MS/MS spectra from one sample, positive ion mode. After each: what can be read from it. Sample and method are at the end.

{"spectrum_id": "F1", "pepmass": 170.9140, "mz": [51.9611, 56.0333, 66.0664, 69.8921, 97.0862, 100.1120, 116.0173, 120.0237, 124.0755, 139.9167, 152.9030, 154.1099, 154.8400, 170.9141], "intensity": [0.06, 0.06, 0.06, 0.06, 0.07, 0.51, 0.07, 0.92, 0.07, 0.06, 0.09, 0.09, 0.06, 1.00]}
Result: Reads as inorganic or metal-containing ion. A better scan would help confirm this. tR 709 s.

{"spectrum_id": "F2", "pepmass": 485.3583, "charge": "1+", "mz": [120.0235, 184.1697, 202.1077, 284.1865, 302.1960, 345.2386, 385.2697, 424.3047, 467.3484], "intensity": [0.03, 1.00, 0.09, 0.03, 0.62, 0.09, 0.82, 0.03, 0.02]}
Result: Formula candidates: C26H49N2O6+ (77% of fragment height). Top candidate: [M+H]+ of C26H48N2O6. Assuming C26H49N2O6+: assigned ions: 385.2697 C20H37N2O5+, 345.2386 C17H33N2O5+, 302.1960 C15H28NO5+, 202.1077 C9H16NO4+, 184.1697 C11H22NO+. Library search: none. tR 719 s.

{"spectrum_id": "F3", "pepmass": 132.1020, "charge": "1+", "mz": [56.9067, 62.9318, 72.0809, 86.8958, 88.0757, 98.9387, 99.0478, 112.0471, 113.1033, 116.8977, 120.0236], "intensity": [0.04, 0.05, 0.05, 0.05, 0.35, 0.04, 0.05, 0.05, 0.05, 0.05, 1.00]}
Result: C6H14NO2+; most likely C6H13NO2 as [M+H]+. No structure assigned. Much of the strong signal is not assigned to this ion. tR 727 s.

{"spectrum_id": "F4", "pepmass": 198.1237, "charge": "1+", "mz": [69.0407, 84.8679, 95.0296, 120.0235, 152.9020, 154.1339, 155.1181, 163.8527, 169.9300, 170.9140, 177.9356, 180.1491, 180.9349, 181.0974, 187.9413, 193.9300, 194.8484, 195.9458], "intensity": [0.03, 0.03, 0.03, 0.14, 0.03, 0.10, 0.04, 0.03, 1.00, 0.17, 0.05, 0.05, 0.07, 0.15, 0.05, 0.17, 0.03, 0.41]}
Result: Tentative composition C9H16N3O2+. Much of the strong signal is not assigned to this ion. tR 742 s.

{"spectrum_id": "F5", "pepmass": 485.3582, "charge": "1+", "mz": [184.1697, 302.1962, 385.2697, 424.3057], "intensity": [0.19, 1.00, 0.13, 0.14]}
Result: Formula candidates: C26H49N2O6+ (100% of fragment height). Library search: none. tR 753 s.

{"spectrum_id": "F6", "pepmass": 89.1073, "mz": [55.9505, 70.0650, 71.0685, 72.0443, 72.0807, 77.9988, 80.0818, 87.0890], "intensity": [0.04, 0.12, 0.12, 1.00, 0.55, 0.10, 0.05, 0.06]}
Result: Tentative composition C4H13N2+. Much of the strong signal is not assigned to this ion. tR 767 s.

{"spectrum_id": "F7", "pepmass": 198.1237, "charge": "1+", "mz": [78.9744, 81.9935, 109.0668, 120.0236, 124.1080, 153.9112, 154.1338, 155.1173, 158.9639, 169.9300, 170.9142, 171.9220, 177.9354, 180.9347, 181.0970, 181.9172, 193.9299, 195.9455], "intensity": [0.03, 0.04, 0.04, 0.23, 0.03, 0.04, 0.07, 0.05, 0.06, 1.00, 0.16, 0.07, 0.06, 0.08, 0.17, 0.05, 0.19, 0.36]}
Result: Tentative composition C9H16N3O2+. Much of the strong signal is not assigned to this ion. tR 777 s.

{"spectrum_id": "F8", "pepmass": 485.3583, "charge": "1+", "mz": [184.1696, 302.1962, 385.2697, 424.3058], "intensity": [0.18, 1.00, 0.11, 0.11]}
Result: Formula candidates: C26H49N2O6+ (100% of fragment height). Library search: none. tR 784 s.

{"spectrum_id": "F9", "pepmass": 436.3419, "charge": "1+", "mz": [120.0237, 121.0858, 163.1829, 224.2077, 226.1911, 262.1942, 282.7450, 283.8873, 308.1783, 322.9162, 324.9113, 336.2280, 337.2321, 365.0651, 371.2696, 391.2844, 418.3251, 419.6884], "intensity": [0.20, 0.06, 0.06, 0.06, 0.11, 0.07, 0.06, 0.06, 0.06, 0.12, 0.13, 0.11, 0.20, 0.07, 0.06, 1.00, 0.15, 0.08], "assignment": ["", "C5H13O3+", "", "", "", "", "", "", "", "", "", "C20H32O4+•", "", "", "", "C24H39O4+ (C2H7N lost)", "", ""]}
Result: Tentative composition C26H46NO4+. tR 805 s.

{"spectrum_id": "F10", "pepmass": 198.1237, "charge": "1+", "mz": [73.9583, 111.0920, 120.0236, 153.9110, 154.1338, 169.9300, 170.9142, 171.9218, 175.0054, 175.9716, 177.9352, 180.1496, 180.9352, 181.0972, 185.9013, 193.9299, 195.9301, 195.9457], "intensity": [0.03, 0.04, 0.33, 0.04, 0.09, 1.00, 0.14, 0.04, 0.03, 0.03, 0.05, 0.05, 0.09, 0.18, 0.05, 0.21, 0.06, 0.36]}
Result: Tentative composition C9H16N3O2+. Much of the strong signal is not assigned to this ion. tR 812 s.

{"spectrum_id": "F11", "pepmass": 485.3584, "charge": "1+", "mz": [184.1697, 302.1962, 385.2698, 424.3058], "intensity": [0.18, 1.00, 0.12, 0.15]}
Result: Formula candidates: C26H49N2O6+ (100% of fragment height). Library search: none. tR 820 s.

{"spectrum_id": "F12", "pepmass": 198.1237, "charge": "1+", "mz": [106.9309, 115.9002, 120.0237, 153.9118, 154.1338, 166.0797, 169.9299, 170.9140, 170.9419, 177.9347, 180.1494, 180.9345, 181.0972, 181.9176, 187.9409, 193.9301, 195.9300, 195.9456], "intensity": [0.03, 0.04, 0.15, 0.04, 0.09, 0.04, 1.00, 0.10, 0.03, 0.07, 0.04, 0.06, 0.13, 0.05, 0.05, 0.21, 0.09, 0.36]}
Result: Tentative composition C9H16N3O2+. Much of the strong signal is not assigned to this ion. tR 847 s.

{"spectrum_id": "F13", "pepmass": 485.3584, "charge": "1+", "mz": [184.1697, 302.1962, 385.2697, 424.3055], "intensity": [0.19, 1.00, 0.13, 0.13], "assignment": ["C11H22NO+", "C15H28NO5+ (C11H21NO lost)", "C20H37N2O5+ (C6H12O lost)", "C24H42NO5+ (C2H7NO lost)"]}
Result: Tentative composition C26H49N2O6+. tR 855 s.
Structure candidates for C26H48N2O6 [M+H]+, most likely first: CC1(C)CC(OC(=O)CCC(=O)OC2CC(C)(C)N(CCO)C(C)(C)C2)CC(C)(C)N1CCO 9%; CCON1C(C)(C)CC(OC(=O)CCC(=O)OC2CC(C)(C)N(OCC)C(C)(C)C2)CC1(C)C 9%; CC(O)N1C(C)(C)CC(OC(=O)CCC(=O)OC2CC(C)(C)N(C(C)O)C(C)(C)C2)CC1(C)C 4%; CC1(C)CC(O)CC(C)(C)N1CCOC(=O)CCC(=O)OCCN1C(C)(C)CC(O)CC1(C)C (in silico) 3%; none of these 75%

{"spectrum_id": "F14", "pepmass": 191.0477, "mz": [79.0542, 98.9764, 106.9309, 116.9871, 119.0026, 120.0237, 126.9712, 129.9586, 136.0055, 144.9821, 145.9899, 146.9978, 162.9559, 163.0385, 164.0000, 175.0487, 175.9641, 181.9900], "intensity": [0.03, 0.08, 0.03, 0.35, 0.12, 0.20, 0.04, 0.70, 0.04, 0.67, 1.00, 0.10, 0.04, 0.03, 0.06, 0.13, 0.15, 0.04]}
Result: Reads as metal adduct ion. tR 865 s.

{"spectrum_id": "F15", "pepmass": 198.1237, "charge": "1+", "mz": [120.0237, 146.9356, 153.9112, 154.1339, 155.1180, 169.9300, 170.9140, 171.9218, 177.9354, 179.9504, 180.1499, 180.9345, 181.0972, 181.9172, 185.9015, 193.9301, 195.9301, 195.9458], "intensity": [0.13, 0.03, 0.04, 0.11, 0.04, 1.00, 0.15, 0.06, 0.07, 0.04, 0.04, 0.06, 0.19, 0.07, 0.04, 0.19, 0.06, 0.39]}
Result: Tentative composition C9H16N3O2+. Much of the strong signal is not assigned to this ion. tR 883 s.

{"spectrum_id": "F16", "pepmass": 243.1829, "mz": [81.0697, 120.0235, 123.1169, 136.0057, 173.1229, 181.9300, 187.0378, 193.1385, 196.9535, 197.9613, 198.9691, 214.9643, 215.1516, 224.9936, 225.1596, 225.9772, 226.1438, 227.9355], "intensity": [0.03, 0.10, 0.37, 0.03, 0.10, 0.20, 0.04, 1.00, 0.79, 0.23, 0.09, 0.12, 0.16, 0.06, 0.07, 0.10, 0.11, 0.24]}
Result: Losses from the precursor: C2H4 to 215.1516. Low-mass fragments fit 123.1169 C9H15+. Formula: undetermined. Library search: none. tR 889 s.

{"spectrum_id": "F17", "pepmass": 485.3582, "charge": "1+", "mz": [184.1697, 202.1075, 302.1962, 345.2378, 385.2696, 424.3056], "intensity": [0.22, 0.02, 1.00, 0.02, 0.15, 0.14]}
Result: Formula candidates: C26H49N2O6+ (100% of fragment height). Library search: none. tR 895 s.

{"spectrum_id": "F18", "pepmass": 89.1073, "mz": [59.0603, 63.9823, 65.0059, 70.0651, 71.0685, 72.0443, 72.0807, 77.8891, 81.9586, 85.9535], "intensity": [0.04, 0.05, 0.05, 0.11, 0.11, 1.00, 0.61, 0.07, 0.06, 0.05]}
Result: Tentative composition C4H13N2+. Much of the strong signal is not assigned to this ion. tR 904 s.

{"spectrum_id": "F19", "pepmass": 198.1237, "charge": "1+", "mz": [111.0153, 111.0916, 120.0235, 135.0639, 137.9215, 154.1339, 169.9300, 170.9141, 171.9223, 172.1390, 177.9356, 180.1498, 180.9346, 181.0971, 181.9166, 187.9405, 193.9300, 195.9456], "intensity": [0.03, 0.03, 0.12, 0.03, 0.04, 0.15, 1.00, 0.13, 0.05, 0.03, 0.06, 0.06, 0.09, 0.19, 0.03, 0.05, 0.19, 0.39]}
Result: Tentative composition C9H16N3O2+. Much of the strong signal is not assigned to this ion. tR 918 s.

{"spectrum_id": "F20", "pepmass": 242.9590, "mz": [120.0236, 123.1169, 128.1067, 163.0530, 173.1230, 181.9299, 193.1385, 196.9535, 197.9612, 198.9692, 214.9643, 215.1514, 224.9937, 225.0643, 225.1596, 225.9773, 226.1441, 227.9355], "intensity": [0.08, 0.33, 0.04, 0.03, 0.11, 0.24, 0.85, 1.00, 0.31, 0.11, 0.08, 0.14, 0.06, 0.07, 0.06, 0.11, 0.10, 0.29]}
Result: Reads as iron adduct ion (FeC7H7O6+). tR 951 s.

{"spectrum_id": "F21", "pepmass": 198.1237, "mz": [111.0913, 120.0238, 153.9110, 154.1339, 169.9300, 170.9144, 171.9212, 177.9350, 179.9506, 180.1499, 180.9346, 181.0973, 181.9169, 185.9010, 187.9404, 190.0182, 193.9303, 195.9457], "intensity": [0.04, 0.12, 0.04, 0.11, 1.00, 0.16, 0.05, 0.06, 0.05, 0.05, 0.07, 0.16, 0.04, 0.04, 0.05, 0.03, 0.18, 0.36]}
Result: Tentative composition C9H16N3O2+. Much of the strong signal is not assigned to this ion. tR 954 s.

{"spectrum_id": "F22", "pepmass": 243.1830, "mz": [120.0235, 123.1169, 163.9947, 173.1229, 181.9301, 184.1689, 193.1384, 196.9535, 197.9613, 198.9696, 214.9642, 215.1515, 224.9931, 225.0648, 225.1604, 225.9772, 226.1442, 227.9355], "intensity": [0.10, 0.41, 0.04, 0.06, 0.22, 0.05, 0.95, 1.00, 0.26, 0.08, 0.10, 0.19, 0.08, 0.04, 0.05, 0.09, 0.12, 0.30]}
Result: Losses from the precursor: C2H4 to 215.1515. Low-mass fragments fit 123.1169 C9H15+. Formula: undetermined. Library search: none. tR 961 s.

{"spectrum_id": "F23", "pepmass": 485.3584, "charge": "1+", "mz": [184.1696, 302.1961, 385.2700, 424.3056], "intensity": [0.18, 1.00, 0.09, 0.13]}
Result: Formula candidates: C26H49N2O6+ (96% of fragment height). Assuming C26H49N2O6+: peaks explained: 424.3056 C24H42NO5+, 385.2700 C20H37N2O5+, 302.1961 C15H28NO5+, 184.1696 C11H22NO+. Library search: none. tR 971 s.

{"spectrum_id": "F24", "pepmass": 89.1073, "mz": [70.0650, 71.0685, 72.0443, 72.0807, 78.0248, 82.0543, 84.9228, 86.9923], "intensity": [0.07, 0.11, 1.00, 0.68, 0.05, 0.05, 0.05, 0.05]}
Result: Tentative composition C4H13N2+. Much of the strong signal is not assigned to this ion. tR 975 s.

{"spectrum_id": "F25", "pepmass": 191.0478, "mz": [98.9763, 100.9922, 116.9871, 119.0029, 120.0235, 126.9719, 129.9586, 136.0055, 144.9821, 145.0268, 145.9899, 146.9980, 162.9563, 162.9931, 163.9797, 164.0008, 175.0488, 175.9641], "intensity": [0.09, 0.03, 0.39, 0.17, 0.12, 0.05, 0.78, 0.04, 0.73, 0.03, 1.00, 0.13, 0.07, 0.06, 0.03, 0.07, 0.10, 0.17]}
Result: Reads as metal adduct ion. tR 977 s.

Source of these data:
Source given for the study: environmental samples
Acquired on: LTQ Orbitrap Velos Pro
Setting: Alex Branch stream
Treatment: DBNPA biocide
Microcosm type: biotic
Time: day 21
Material: stream water
Health: hydraulic fracturing impacted
Dataset: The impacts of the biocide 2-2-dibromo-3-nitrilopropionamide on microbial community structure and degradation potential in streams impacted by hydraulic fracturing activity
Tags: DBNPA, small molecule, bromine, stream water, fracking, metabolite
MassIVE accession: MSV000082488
